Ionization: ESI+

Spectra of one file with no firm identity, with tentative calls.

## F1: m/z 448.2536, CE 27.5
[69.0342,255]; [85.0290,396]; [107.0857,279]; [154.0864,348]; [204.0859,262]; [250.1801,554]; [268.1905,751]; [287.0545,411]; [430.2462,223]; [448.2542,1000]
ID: Tentative composition C21H38NO9+. Confidence 0.81.
Peak formulas, by exact mass: 69.0342 C4H5O+; 85.0290 C4H5O2+; 107.0857 C8H11+; 154.0864 C8H12NO2+; 204.0859 C8H14NO5+; 250.1801 C15H24NO2+; 268.1905 C15H26NO3+; 448.2542 precursor

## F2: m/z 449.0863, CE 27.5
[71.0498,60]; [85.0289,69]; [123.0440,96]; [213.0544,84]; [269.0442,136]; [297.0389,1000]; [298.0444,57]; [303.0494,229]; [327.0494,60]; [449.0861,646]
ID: [M+H]+ of C24H16O9, probably Mururin A, O=c1cc2oc3cc4c(c5oc(O)cc(c2cc1O)c35)CC(O)C(c1ccc(O)c(O)c1)O4. Confidence 0.75.
Structure candidates for C24H16O9 [M+H]+, most likely first: Mururin A, O=c1cc2oc3cc4c(c5oc(O)cc(c2cc1O)c35)CC(O)C(c1ccc(O)c(O)c1)O4 (75%); none of these (25%)
Peak formulas, by exact mass: 71.0498 C4H7O+; 85.0289 C4H5O2+; 123.0440 C7H7O2+; 213.0544 C13H9O3+; 269.0442 C15H9O5+; 297.0389 C16H9O6+; 303.0494 C15H11O7+; 327.0494 C17H11O7+; 449.0861 precursor

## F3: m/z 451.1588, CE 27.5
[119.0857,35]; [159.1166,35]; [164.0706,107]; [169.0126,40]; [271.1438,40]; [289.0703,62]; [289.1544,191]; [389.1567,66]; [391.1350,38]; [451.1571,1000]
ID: Low-mass fragments fit 159.1166 C12H15+, 119.0857 C9H11+. No confident formula. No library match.

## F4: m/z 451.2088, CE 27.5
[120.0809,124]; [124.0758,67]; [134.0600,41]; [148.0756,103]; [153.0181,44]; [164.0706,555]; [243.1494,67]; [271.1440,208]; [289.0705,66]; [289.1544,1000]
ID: Tentative composition C22H31N2O8+. Confidence 0.81.
Peak formulas, by exact mass: 120.0809 C8H10N+; 124.0758 C7H10NO+; 134.0600 C8H8NO+; 148.0756 C9H10NO+; 153.0181 C7H5O4+; 164.0706 C9H10NO2+; 243.1494 C15H19N2O+; 271.1440 C16H19N2O2+; 289.0705 C15H13O6+; 289.1544 C16H21N2O3+

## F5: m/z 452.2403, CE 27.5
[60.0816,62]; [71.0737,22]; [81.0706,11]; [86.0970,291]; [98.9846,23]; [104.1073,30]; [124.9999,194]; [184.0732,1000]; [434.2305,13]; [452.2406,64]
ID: A weak lead: LPC 12:2;O, C20H38NO8P, [M+H]+. Confidence 0.78.
Peak formulas, by exact mass: 60.0816 C3H10N+; 86.0970 C5H12N+; 124.9999 C2H6O4P+; 184.0732 C5H15NO4P+; 452.2406 precursor

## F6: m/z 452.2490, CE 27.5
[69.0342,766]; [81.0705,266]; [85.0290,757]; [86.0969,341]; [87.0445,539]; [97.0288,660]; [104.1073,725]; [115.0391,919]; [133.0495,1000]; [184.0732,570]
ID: Low-mass fragments fit 133.0495 C5H9O4+, 115.0391 C5H7O3+, 104.1073 C5H14NO+, 97.0288 C5H5O2+, 87.0445 C4H7O2+, 86.0969 C5H12N+, 85.0290 C4H5O2+, 81.0705 C6H9+. No confident formula. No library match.

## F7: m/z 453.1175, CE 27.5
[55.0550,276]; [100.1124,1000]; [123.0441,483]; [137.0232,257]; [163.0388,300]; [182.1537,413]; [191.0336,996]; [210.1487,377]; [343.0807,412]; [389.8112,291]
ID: Low-mass fragments fit 123.0441 C7H7O2+, 100.1124 C6H14N+. No confident formula. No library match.

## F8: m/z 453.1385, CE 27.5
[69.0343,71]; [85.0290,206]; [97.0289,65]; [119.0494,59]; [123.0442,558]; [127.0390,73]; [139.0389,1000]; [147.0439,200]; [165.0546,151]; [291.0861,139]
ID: [M+H]+ of C21H24O11; a weak lead is Catechin 7-O-glucopyranoside, OCC1OC(Oc2cc(O)c3c(c2)OC(c2ccc(O)c(O)c2)C(O)C3)C(O)C(O)C1O or something close to it. Confidence 0.52.
Structure candidates for C21H24O11 [M+H]+, most likely first: Catechin 7-O-glucopyranoside, OCC1OC(Oc2cc(O)c3c(c2)OC(c2ccc(O)c(O)c2)C(O)C3)C(O)C(O)C1O (9%); Catechin-5-O-glucoside, OCC1OC(Oc2cc(O)cc3c2CC(O)C(c2ccc(O)c(O)c2)O3)C(O)C(O)C1O (5%); none of these (86%)
Peak formulas, by exact mass: 69.0343 C4H5O+; 85.0290 C4H5O2+; 97.0289 C5H5O2+; 119.0494 C8H7O+; 123.0442 C7H7O2+; 127.0390 C6H7O3+; 139.0389 C7H7O3+; 147.0439 C9H7O2+; 165.0546 C9H9O3+; 291.0861 C15H15O6+
